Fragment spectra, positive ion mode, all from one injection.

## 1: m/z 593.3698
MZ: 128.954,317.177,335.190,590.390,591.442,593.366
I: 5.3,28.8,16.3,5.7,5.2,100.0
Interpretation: Tentative composition C31H54NaO9+. Another ion of the same compound would help confirm this. Retention time: 7.5 min.

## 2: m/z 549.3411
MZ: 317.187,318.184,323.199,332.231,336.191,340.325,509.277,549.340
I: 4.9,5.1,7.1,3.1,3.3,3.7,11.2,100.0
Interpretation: Tentative composition C29H50NaO8+. Another ion of the same compound would help confirm this. Retention time: 7.5 min.

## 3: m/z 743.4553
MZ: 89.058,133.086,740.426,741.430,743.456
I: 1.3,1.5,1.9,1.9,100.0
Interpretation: Tentative composition C37H68NaO13+. Another ion of the same compound would help confirm this. Retention time: 6.4 min.

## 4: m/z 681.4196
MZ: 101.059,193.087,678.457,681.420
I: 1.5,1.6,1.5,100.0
ann: C5H9O2+,C11H13O3+,-,precursor
Interpretation: C35H62NaO11+; most likely C35H62O11 as [M+Na]+. No structure assigned. Another ion of the same compound would help confirm this. Estimated probability 0.90. Retention time: 7.4 min.

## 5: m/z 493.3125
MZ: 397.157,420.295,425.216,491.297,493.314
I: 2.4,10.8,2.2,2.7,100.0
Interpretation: Tentative composition C26H46NaO7+. A better scan would help confirm this. Retention time: 7.3 min.

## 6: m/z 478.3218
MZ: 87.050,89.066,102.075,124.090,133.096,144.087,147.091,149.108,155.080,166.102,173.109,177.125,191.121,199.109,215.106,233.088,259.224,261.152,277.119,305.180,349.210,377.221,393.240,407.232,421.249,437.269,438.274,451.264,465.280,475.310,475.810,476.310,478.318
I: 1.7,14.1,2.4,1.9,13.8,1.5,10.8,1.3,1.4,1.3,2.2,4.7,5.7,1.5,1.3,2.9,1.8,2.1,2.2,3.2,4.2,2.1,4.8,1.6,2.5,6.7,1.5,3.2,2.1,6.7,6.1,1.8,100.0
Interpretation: Small ions: 149.108 C9H13N2+, 147.091 C9H11N2+. Retention time: 6.1 min.

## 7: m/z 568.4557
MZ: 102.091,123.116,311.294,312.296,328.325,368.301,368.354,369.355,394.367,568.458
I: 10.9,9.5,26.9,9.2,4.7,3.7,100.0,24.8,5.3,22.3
ann: C5H12NO+,C9H15+,C20H39O2+,-,-,-,C23H46NO2+,-,C25H48NO2+,precursor
Interpretation: C33H62NO6+; most likely C33H61NO6 as [M+H]+. No structure assigned. Estimated probability 0.85. Retention time: 7.6 min.
Chance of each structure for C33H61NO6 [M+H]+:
- CCCCCCCCCCCCCCCCCC(=O)OCCN1C(C)(C)CC(OC(=O)CCC(=O)O)CC1(C)C (in silico): 0.21
- something else: 0.79

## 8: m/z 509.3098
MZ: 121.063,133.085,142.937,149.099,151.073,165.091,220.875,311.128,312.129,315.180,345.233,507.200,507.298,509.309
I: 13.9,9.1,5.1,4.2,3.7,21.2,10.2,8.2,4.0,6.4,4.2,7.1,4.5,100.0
ann: C6H10NaO+,C6H13O3+,-,-,C7H12NaO2+,C10H13O2+,-,-,-,C16H27O6+,-,-,-,precursor
Interpretation: C26H46NaO8+; most likely C26H46O8 as [M+Na]+. No structure assigned. Another ion of the same compound would help confirm this. Estimated probability 0.77. Retention time: 6.1 min.

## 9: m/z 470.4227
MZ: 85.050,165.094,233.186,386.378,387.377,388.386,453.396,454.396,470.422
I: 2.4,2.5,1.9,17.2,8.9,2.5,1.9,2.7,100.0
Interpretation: Tentative composition C28H56NO4+. A better scan would help confirm this. Retention time: 7.4 min.

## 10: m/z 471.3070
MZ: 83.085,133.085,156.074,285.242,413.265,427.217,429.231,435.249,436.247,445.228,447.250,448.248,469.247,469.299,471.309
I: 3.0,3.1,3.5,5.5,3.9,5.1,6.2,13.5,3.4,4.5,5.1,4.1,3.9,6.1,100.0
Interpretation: Composition C27H44NaO5+; not identified further. Another ion of the same compound would help confirm this. Retention time: 5.7 min.

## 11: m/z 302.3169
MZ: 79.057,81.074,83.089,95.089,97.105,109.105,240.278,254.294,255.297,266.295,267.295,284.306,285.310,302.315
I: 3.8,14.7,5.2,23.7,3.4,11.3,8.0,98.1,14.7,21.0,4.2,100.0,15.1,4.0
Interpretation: Mass differences fit H2O to 284.306, 2 H2O to 266.295. Retention time: 6.1 min.

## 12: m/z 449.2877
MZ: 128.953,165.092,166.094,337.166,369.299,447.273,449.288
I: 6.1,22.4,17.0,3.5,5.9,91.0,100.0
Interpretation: Tentative composition C24H42NaO6+. Another ion of the same compound would help confirm this. Retention time: 7.2 min.

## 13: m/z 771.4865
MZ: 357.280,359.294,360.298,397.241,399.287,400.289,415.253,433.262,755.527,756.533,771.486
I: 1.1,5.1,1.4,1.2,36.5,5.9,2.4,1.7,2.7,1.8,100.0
ann: -,-,-,-,C24H40NaO3+,-,C18H39O10+,-,-,-,precursor
Interpretation: Tentative composition C39H72NaO13+. Another ion of the same compound would help confirm this. Estimated probability 0.72. Retention time: 6.9 min.

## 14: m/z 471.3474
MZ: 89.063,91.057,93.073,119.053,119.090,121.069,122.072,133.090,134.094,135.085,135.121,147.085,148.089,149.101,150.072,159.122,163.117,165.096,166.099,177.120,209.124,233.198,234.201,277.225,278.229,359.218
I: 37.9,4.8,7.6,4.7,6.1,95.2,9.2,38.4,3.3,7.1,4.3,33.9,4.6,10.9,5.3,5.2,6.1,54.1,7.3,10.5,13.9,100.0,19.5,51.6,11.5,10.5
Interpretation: Tentative composition C30H47O4+. A better scan would help confirm this. Much of the strong signal is not assigned to this ion. Retention time: 6.6 min.

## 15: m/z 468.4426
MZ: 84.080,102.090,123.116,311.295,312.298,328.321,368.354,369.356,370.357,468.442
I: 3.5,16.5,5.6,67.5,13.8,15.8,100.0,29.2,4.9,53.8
ann: -,-,C9H15+,C20H39O2+,-,C20H42NO2+,C23H46NO2+,-,-,precursor
Interpretation: [M+H]+ of C29H57NO3; a weak lead is CCCCCCCCCCCCCCCCCC(=O)OCCN1C(C)(C)CC(O)CC1(C)C or something close to it. Estimated probability 0.63. Retention time: 7.5 min.
Chance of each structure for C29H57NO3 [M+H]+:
- CCCCCCCCCCCCCCCCCC(=O)OCCN1C(C)(C)CC(O)CC1(C)C: 0.63
- something else: 0.37

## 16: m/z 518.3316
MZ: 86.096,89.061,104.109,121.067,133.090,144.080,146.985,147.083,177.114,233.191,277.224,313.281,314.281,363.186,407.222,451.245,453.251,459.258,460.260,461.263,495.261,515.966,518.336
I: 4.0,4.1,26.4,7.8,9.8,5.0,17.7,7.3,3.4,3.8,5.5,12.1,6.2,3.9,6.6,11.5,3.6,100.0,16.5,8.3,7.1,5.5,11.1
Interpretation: Mass differences fit C3H9N to 459.258. Small ions: 144.080 C10H10N+. Retention time: 6.5 min.

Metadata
Sample origin: Homo sapiens
Acquired on: maXis
Preparation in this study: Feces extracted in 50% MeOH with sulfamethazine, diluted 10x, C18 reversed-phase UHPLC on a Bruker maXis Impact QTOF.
Treatment: no buffer
Clinical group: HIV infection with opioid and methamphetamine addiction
Extract: 50% methanol
Material: feces
Method: C18 RP-UHPLC, Bruker maXis Impact
Project: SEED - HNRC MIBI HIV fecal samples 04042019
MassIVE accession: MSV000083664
